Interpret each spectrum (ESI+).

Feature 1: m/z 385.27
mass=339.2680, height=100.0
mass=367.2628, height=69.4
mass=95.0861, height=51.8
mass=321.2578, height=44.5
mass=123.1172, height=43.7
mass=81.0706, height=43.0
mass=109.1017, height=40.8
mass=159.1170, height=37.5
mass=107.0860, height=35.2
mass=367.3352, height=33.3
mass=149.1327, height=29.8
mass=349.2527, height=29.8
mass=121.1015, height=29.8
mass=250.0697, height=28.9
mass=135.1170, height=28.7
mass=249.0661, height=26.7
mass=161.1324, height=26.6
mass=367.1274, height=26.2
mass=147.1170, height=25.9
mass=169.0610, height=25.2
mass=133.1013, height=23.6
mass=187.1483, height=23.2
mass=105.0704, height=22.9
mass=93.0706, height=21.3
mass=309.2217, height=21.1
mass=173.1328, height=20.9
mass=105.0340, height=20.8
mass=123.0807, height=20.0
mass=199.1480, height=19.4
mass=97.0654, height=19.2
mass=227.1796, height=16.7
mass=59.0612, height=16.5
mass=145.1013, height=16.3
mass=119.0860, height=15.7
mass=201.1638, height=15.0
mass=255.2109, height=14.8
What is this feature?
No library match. No confident formula. By mass alone: 173.1328 C13H17+, 169.0610 C7H9N2O3+, 161.1324 C12H17+, 159.1170 C12H15+, 149.1327 C11H17+, 147.1170 C11H15+, 145.1013 C11H13+, 135.1170 C10H15+, 133.1013 C10H13+, 123.1172 C9H15+, 123.0807 C8H11O+, 121.1015 C9H13+, 119.0860 C9H11+, 109.1017 C8H13+, 107.0860 C8H11+, 105.0704 C8H9+, 97.0654 C6H9O+, 95.0861 C7H11+, 93.0706 C7H9+. RT 49.3 min.

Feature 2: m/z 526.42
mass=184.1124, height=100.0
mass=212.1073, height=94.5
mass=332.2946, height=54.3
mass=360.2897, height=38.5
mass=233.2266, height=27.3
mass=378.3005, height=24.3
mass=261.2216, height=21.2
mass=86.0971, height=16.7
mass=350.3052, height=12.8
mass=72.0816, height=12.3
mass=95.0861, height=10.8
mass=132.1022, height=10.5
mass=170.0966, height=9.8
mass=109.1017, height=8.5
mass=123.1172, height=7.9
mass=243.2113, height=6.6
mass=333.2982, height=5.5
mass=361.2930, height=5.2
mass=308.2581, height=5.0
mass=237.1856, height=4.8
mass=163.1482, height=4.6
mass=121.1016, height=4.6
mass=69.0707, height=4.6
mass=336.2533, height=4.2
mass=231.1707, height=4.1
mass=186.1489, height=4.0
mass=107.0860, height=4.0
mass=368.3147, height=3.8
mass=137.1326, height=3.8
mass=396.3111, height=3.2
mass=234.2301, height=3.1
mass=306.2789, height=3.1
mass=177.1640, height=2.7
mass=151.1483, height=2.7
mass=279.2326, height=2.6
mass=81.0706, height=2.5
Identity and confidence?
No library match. No confident formula. By mass alone: 170.0966 C12H12N+, 132.1022 C6H14NO2+, 123.1172 C9H15+, 109.1017 C8H13+, 95.0861 C7H11+. RT 49.3 min.

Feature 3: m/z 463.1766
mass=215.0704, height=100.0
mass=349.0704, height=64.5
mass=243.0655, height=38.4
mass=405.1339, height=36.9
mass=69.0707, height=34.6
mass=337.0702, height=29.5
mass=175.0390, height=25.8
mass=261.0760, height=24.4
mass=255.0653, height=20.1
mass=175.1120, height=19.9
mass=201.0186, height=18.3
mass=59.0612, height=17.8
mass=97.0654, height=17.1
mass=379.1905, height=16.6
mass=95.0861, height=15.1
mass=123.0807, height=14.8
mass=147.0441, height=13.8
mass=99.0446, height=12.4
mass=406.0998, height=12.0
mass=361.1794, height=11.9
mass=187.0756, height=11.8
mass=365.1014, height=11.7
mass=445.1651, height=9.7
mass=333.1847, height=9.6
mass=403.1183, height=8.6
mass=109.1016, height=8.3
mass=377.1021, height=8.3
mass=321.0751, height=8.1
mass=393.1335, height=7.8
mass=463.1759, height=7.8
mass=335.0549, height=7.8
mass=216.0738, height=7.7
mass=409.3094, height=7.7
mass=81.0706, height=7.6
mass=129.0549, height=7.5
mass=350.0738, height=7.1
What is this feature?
Reads as metal adduct ion. RT 49.5 min.

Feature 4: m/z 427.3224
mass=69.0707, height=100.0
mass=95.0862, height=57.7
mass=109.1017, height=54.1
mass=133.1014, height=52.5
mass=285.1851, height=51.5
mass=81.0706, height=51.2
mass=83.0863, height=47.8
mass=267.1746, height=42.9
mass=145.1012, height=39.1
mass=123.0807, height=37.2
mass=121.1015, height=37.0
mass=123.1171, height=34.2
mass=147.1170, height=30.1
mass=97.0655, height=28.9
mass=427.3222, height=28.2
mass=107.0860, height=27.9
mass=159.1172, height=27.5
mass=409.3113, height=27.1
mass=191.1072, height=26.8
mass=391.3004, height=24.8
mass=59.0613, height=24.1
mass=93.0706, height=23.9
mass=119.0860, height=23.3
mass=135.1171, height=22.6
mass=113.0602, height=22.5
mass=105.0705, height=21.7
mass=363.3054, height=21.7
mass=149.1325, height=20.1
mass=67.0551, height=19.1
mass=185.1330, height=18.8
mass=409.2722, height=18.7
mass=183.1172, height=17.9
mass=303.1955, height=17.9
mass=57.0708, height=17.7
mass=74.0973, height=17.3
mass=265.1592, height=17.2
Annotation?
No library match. No confident formula. By mass alone: 159.1172 C12H15+, 149.1325 C11H17+, 147.1170 C11H15+, 145.1012 C11H13+, 135.1171 C10H15+, 133.1014 C10H13+, 123.1171 C9H15+, 123.0807 C8H11O+, 121.1015 C9H13+, 119.0860 C9H11+, 113.0602 C6H9O2+, 109.1017 C8H13+, 107.0860 C8H11+, 105.0705 C8H9+, 97.0655 C6H9O+, 95.0862 C7H11+. RT 49.5 min.

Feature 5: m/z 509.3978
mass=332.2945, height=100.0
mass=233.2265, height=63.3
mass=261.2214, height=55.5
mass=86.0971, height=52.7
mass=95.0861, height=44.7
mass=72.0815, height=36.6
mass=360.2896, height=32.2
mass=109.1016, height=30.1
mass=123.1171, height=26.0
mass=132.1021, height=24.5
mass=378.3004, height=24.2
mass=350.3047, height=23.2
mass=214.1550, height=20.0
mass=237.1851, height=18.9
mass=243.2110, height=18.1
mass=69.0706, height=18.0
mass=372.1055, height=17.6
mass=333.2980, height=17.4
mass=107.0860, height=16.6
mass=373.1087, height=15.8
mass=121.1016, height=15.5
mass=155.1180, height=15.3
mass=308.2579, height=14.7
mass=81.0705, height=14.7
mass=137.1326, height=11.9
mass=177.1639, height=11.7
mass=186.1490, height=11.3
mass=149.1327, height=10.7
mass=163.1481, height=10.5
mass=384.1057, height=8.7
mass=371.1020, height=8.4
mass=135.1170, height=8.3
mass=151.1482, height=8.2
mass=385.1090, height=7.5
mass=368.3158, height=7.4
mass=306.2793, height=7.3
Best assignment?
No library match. No confident formula. By mass alone: 163.1481 C12H19+, 155.1180 C8H15N2O+, 151.1482 C11H19+, 149.1327 C11H17+, 137.1326 C10H17+, 135.1170 C10H15+, 132.1021 C6H14NO2+, 123.1171 C9H15+, 121.1016 C9H13+, 109.1016 C8H13+, 107.0860 C8H11+, 95.0861 C7H11+, 86.0971 C5H12N+, 81.0705 C6H9+. RT 49.5 min.

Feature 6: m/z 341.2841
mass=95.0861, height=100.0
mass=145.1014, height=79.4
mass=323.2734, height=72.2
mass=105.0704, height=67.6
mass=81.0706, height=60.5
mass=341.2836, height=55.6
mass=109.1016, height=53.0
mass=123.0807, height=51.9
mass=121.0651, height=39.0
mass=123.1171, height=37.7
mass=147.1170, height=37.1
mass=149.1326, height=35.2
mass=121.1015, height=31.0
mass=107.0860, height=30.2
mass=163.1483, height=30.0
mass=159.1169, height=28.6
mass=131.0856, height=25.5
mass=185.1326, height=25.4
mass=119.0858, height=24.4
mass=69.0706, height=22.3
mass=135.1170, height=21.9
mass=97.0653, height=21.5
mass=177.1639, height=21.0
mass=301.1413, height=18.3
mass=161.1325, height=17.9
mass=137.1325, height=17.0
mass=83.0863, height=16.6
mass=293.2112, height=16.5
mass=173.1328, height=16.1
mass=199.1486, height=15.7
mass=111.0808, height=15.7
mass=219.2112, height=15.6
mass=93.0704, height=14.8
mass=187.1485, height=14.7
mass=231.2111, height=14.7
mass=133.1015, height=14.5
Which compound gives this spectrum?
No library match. No confident formula. By mass alone: 173.1328 C13H17+, 163.1483 C12H19+, 161.1325 C12H17+, 159.1169 C12H15+, 149.1326 C11H17+, 147.1170 C11H15+, 145.1014 C11H13+, 137.1325 C10H17+, 135.1170 C10H15+, 133.1015 C10H13+, 131.0856 C10H11+, 123.1171 C9H15+, 123.0807 C8H11O+, 121.1015 C9H13+, 121.0651 C8H9O+, 119.0858 C9H11+, 111.0808 C7H11O+, 109.1016 C8H13+, 107.0860 C8H11+, 105.0704 C8H9+, 97.0653 C6H9O+, 95.0861 C7H11+, 93.0704 C7H9+. RT 49.5 min.

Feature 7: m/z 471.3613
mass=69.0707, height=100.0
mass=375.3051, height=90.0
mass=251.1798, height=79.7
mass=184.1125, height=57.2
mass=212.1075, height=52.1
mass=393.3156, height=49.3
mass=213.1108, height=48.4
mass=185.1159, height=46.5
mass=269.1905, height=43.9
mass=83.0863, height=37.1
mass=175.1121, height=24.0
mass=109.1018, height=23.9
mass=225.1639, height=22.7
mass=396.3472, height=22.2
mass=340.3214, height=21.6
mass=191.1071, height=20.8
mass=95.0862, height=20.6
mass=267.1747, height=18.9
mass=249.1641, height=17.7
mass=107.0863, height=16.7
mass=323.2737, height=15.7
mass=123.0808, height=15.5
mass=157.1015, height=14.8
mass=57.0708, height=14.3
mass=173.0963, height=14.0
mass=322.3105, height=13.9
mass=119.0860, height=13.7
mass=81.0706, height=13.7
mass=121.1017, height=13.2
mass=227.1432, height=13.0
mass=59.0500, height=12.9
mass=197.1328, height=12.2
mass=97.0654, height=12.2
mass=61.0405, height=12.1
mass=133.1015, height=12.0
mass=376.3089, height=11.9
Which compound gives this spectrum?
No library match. No confident formula. By mass alone: 157.1015 C12H13+, 133.1015 C10H13+, 123.0808 C8H11O+, 121.1017 C9H13+, 119.0860 C9H11+, 109.1018 C8H13+, 97.0654 C6H9O+. RT 49.5 min.

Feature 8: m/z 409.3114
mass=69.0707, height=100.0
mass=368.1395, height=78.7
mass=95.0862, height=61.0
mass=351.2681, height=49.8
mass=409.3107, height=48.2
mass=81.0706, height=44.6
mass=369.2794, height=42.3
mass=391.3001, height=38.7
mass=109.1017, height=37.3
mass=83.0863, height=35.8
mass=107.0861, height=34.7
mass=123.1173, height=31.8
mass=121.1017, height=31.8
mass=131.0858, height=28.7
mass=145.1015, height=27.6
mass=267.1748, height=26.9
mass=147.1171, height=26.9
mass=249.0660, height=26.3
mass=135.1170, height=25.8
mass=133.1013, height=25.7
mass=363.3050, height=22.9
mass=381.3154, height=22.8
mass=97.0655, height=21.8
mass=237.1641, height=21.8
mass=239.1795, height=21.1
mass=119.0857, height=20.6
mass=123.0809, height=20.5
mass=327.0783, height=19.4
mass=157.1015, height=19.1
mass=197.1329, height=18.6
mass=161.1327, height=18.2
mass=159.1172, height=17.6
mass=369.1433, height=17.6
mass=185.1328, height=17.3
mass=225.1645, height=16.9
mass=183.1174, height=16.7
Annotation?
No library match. No confident formula. By mass alone: 161.1327 C12H17+, 159.1172 C12H15+, 157.1015 C12H13+, 147.1171 C11H15+, 145.1015 C11H13+, 135.1170 C10H15+, 133.1013 C10H13+, 131.0858 C10H11+, 123.1173 C9H15+, 123.0809 C8H11O+, 121.1017 C9H13+, 119.0857 C9H11+, 109.1017 C8H13+, 107.0861 C8H11+, 97.0655 C6H9O+, 95.0862 C7H11+. RT 49.5 min.

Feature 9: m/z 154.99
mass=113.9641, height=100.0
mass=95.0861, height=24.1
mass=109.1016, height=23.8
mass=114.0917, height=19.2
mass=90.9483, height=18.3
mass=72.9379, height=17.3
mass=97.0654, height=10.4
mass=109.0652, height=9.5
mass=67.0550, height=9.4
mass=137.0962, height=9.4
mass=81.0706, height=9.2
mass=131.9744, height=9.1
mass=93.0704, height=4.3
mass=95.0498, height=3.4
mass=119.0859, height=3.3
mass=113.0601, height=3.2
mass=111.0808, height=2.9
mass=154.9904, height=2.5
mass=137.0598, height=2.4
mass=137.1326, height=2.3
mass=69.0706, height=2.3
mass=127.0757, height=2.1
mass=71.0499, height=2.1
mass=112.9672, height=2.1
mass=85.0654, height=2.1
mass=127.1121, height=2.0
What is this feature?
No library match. No confident formula. RT 49.5 min.

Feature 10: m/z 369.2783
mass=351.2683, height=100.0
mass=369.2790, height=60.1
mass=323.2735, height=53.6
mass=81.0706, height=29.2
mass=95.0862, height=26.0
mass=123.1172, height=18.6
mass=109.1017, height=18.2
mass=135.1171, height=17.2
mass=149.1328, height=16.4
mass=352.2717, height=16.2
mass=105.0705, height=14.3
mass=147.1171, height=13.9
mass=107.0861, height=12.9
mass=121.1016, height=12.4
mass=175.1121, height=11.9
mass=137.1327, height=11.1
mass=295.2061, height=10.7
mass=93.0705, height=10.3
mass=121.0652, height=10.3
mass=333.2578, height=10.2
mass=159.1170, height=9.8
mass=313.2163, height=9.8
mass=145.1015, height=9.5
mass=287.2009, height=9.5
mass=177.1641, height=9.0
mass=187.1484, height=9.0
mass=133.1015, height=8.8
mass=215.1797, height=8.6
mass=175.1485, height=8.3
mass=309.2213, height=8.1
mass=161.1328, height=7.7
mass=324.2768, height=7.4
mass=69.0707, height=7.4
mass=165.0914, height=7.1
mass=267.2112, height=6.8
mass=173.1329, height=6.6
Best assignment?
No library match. No confident formula. By mass alone: 173.1329 C13H17+, 165.0914 C10H13O2+, 161.1328 C12H17+, 159.1170 C12H15+, 149.1328 C11H17+, 147.1171 C11H15+, 145.1015 C11H13+, 137.1327 C10H17+, 135.1171 C10H15+, 133.1015 C10H13+, 123.1172 C9H15+, 121.1016 C9H13+, 121.0652 C8H9O+, 109.1017 C8H13+, 107.0861 C8H11+, 105.0705 C8H9+, 95.0862 C7H11+, 93.0705 C7H9+. RT 49.6 min.

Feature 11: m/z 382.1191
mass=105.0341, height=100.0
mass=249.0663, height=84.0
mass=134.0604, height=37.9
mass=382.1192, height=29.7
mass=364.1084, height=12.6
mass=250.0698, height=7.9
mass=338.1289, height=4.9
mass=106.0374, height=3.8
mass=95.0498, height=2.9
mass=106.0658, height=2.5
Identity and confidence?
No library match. No confident formula. RT 49.6 min.

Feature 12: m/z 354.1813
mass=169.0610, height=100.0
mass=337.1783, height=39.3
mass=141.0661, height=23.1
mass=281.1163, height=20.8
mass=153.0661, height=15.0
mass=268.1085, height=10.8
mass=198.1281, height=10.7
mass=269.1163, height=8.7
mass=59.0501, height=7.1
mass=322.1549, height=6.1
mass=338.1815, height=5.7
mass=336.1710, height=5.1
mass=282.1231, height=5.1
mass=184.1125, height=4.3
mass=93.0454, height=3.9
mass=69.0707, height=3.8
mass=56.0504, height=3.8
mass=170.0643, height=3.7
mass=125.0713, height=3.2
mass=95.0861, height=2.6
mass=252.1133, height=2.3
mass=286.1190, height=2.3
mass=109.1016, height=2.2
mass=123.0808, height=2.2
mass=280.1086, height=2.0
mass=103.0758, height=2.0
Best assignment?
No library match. No confident formula. By mass alone: 169.0610 C7H9N2O3+, 153.0661 C7H9N2O2+, 141.0661 C6H9N2O2+. RT 49.6 min.

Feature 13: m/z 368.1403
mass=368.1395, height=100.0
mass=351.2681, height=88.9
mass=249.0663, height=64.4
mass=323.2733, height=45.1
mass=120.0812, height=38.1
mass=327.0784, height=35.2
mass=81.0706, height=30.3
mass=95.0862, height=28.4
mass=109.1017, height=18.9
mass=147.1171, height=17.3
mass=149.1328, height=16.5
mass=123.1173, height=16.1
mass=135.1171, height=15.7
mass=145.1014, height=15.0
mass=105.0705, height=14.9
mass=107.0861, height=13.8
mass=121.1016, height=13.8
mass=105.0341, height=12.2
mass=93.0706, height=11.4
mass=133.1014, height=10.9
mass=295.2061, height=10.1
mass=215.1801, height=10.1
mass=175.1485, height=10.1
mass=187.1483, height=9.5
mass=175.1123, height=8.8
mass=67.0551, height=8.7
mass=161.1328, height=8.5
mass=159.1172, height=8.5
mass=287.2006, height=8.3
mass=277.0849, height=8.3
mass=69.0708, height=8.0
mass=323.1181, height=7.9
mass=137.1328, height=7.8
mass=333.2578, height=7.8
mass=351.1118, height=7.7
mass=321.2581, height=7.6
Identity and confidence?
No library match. No confident formula. By mass alone: 161.1328 C12H17+, 159.1172 C12H15+, 149.1328 C11H17+, 147.1171 C11H15+, 145.1014 C11H13+, 137.1328 C10H17+, 135.1171 C10H15+, 133.1014 C10H13+, 123.1173 C9H15+, 121.1016 C9H13+, 120.0812 C8H10N+, 109.1017 C8H13+, 107.0861 C8H11+, 105.0705 C8H9+, 95.0862 C7H11+, 93.0706 C7H9+. RT 49.7 min.

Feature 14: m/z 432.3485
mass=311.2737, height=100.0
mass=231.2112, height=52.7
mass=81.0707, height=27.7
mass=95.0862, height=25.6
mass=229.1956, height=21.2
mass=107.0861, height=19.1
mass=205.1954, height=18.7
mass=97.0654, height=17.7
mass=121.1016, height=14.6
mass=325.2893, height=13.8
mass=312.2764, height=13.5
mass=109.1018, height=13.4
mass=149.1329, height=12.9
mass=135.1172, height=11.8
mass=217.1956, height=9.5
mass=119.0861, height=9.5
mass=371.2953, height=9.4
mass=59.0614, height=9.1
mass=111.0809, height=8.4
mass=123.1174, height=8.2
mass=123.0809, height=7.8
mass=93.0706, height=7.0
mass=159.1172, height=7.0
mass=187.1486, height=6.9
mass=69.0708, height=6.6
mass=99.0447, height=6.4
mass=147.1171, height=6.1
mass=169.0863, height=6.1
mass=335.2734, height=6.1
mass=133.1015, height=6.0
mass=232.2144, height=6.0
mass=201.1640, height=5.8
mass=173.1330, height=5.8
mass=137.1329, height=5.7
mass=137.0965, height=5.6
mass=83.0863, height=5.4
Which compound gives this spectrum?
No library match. No confident formula. By mass alone: 173.1330 C13H17+, 169.0863 C9H13O3+, 159.1172 C12H15+, 149.1329 C11H17+, 147.1171 C11H15+, 137.1329 C10H17+, 137.0965 C9H13O+, 135.1172 C10H15+, 133.1015 C10H13+, 123.1174 C9H15+, 123.0809 C8H11O+, 121.1016 C9H13+, 119.0861 C9H11+, 111.0809 C7H11O+, 109.1018 C8H13+, 107.0861 C8H11+, 99.0447 C5H7O2+, 97.0654 C6H9O+, 95.0862 C7H11+. RT 49.7 min.

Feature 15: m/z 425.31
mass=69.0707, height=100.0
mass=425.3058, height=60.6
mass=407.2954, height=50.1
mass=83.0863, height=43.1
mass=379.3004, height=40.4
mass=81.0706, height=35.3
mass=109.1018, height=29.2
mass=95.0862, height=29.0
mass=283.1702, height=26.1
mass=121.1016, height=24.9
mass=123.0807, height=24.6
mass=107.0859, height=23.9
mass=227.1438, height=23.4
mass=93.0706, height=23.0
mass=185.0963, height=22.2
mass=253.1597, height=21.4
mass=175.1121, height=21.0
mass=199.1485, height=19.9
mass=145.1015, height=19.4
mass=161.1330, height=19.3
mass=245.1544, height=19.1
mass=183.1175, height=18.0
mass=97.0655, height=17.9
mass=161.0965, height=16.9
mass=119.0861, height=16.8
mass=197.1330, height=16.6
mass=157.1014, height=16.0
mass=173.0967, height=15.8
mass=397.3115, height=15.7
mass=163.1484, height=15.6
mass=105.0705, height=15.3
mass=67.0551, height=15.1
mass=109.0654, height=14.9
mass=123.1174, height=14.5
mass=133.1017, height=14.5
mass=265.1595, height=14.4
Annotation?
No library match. No confident formula. By mass alone: 163.1484 C12H19+, 161.1330 C12H17+, 157.1014 C12H13+, 145.1015 C11H13+, 133.1017 C10H13+, 123.1174 C9H15+, 123.0807 C8H11O+, 121.1016 C9H13+, 119.0861 C9H11+, 109.1018 C8H13+, 109.0654 C7H9O+, 107.0859 C8H11+, 105.0705 C8H9+, 97.0655 C6H9O+, 95.0862 C7H11+. RT 49.8 min.

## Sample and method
Source: Aspergillus terreus
Mass spectrometer: Q Exactive
Study: FAC-MS A terreus
